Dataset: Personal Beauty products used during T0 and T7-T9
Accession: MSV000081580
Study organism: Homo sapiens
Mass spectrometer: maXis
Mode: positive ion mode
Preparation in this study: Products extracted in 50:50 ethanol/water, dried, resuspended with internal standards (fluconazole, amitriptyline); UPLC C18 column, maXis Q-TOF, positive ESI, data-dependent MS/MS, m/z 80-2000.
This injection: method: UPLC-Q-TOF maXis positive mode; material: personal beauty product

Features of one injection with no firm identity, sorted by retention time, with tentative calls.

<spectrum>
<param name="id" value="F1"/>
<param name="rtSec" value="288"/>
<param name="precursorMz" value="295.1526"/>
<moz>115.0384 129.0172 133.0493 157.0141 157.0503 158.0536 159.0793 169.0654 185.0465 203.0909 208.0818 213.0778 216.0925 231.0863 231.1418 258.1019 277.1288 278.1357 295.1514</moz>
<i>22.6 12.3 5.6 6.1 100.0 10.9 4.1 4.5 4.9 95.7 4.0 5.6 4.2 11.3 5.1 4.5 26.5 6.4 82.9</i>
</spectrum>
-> Tentative composition C14H24NaO5+. This ion alone may not settle the call. Confidence 0.79.
Fragment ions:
- 115.0384 C5H7O3+ loss of C9H17NaO2
- 133.0493 C5H9O4+ loss of C9H15NaO
- 157.0503 C7H9O4+ loss of C7H15NaO
- 203.0909 C9H15O5+ loss of C5H9Na
- 295.1514 C14H24NaO5+ precursor

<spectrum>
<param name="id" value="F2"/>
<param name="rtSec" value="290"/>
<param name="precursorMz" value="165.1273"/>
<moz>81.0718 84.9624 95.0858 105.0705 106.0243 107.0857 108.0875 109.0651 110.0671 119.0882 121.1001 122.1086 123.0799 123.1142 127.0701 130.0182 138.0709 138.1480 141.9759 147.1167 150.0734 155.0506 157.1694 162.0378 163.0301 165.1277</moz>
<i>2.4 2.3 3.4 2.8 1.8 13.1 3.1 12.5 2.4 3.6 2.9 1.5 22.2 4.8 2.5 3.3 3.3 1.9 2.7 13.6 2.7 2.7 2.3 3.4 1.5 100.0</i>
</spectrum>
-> Likely formula C11H16O ([M+H]+, ion C11H17O+). Confidence 0.71.
Fragment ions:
- 95.0858 C7H11+ loss of C4H6O
- 105.0705 C8H9+ loss of C3H8O
- 107.0857 C8H11+ loss of C3H6O
- 109.0651 C7H9O+ loss of C4H8
- 121.1001 C9H13+ loss of C2H4O
- 123.0799 C8H11O+ loss of C3H6
- 147.1167 C11H15+ loss of H2O
- 165.1277 C11H17O+ precursor
Structure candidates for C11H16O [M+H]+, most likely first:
- 0.24 Jasmone, CCC=CCC1=C(C)CCC1=O
- 0.08 10-methylspiro[4.5]dec-6-en-8-one, CC1CC(=O)C=CC12CCCC2
- 0.06 1,7a-dimethyl-2,3,6,7-tetrahydro-1H-inden-5-one, CC1CCC2=CC(=O)CCC21C
- 0.62 something else

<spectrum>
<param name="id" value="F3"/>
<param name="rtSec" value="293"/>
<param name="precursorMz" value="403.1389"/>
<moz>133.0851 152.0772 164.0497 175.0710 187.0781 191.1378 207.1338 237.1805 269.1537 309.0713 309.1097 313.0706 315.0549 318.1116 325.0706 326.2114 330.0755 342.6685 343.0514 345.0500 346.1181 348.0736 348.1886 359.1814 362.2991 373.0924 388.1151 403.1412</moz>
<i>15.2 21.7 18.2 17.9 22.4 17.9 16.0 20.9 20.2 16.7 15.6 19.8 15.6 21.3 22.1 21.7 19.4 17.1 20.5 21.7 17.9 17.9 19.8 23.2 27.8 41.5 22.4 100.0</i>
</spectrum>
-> Tentative composition C21H23O8+. Much of the strong signal is not assigned to this ion.
